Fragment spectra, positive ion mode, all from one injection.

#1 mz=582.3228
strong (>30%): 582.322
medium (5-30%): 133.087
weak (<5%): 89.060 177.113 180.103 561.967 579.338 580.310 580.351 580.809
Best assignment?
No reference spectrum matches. No confident formula. By mass alone: 133.087 C6H13O3+, 89.060 C4H9O2+. Commonly read as 133.087 (polyethylene glycol unit), 89.060 (polyethylene glycol unit), though other structures fit. RT = 171 s

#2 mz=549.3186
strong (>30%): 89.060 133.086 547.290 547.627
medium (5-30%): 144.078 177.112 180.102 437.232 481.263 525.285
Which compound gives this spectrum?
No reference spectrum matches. No confident formula. By mass alone: 133.086 C6H13O3+, 89.060 C4H9O2+. Commonly read as 133.086 (polyethylene glycol unit), 89.060 (polyethylene glycol unit), though other structures fit. RT = 171 s

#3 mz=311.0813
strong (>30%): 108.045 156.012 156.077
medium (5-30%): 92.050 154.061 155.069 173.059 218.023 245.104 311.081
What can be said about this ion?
[M+H]+ of C12H14N4O4S, probably Sulfadimethoxine, COc1cc(NS(=O)(=O)c2ccc(N)cc2)nc(OC)n1. Likely class: Benzene and substituted derivatives. Confidence 0.79. RT = 175 s.
Ranked candidates for C12H14N4O4S [M+H]+: Sulfadimethoxine, COc1cc(NS(=O)(=O)c2ccc(N)cc2)nc(OC)n1 0.79 | sulphamoprine, COc1cc(OC)nc(NS(=O)(=O)c2ccc(N)cc2)n1 0.09 | Sulfadoxine, COc1ncnc(NS(=O)(=O)c2ccc(N)cc2)c1OC 0.05 | none of these 0.07
Peak formulas, by exact mass: 92.050 = C6H6N+ | 108.045 = C6H6NO+ | 154.061 = C6H8N3O2+ | 156.012 = C6H6NO2S+ | 156.077 = C6H10N3O2+ | 218.023 = C6H8N3O4S+ loss of C6H7N | 245.104 = C12H13N4O2+ loss of H2O2S | 311.081 = precursor

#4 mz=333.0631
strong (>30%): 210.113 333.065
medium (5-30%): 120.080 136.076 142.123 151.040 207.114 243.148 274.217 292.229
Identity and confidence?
Tentatively Sulfadoxine, COc1ncnc(NS(=O)(=O)c2ccc(N)cc2)c1OC (C12H14N4O4S, [M+Na]+). A better scan would help confirm this. Confidence 0.54. RT = 175 s.
Ranked candidates for C12H14N4O4S [M+Na]+: Sulfadoxine, COc1ncnc(NS(=O)(=O)c2ccc(N)cc2)c1OC 0.54 | Sulfadimethoxine, COc1cc(NS(=O)(=O)c2ccc(N)cc2)nc(OC)n1 0.04 | none of these 0.42
Peak formulas, by exact mass: 120.080 = C8H10N+ | 136.076 = C8H10NO+ | 151.040 = C8H7O3+ | 210.113 = C9H14N4O2+• | 333.065 = precursor

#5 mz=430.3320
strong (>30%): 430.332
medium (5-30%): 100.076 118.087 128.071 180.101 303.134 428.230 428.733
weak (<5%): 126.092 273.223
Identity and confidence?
Best ion formula, uncertain: C27H44NO3+. RT = 177 s

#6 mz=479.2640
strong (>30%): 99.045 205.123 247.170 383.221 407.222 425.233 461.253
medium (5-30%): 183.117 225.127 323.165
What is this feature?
Likely formula C26H38O8 ([M+H]+, ion C26H39O8+). Confidence 0.84. RT = 178 s.
Ranked candidates for C26H38O8 [M+H]+: C=C1CC2C(C)(CCC(=O)O)C(C(C)(C)O)CCC2(C)C2C(=O)OC(C)(C(=O)OC)C(=O)C12C 0.19 | C=C1CC2C(C)(CCC(=O)O)C(C(C)(C)O)CCC2(C)C2(C(=O)OC)C(=O)C(C)(O)C(=O)C12C 0.04 | none of these 0.77
Peak formulas, by exact mass: 99.045 = C5H7O2+ | 183.117 = C14H15+ | 205.123 = C13H17O2+ | 225.127 = C16H17O+ | 247.170 = C16H23O2+ | 407.222 = C26H31O4+ loss of H8O4 | 425.233 = C26H33O5+ loss of 3 H2O | 461.253 = C26H37O7+ loss of H2O

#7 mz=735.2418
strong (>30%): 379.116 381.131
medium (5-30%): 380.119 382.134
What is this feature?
Best ion formula, uncertain: C40H40NaO12+. Confidence 0.76. RT = 183 s.
Peak formulas, by exact mass: 379.116 = C20H20NaO6+ | 381.131 = C20H22NaO6+

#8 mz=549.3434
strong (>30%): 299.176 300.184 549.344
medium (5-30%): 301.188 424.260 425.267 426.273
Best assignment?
Likely formula C32H44N4O4 ([M+H]+, ion C32H45N4O4+). Likely class: Tetrapyrroles and derivatives. A better scan would help confirm this. Confidence 0.87. RT = 187 s.
Peak formulas, by exact mass: 299.176 = C18H23N2O2+ | 300.184 = C18H24N2O2+• | 424.260 = C25H34N3O3+ | 549.344 = precursor
